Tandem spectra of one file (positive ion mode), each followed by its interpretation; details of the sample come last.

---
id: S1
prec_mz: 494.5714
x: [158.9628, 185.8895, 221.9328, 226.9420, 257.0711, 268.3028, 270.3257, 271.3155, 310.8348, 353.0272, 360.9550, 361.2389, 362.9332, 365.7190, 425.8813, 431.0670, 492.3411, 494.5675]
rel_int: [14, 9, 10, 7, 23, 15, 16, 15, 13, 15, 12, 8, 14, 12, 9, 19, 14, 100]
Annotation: Best ion formula, uncertain: C34H72N+. A better scan would help confirm this. Much of the strong signal is not assigned to this ion. Elutes at 598 s.

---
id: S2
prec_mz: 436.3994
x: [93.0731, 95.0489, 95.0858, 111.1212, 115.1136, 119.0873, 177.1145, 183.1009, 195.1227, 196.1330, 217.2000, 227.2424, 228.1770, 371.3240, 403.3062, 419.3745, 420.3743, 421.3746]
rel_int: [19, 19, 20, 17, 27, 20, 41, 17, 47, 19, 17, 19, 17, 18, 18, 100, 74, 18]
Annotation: Precursor loses NH3 to 419.3745. Small ions: 115.1136 C7H15O+. No confident formula. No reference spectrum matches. Elutes at 481 s.

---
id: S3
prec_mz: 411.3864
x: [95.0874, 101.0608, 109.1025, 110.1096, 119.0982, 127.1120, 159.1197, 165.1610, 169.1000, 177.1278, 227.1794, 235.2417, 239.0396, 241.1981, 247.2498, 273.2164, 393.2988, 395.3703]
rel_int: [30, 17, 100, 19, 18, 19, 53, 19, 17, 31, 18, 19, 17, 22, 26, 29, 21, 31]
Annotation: Small ions: 109.1025 C8H13+, 95.0874 C7H11+. No confident formula. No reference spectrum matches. Elutes at 504 s.

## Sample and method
Sample origin: Homo sapiens
Acquired on: maXis
Run details: material: skin swab, lower back; method: reverse phase C18, positive ESI, Maxis Impact II; time: Week 11; clinical group: healthy
Data set: Lululemon clothes study
Tags: clothes, beauty
MassIVE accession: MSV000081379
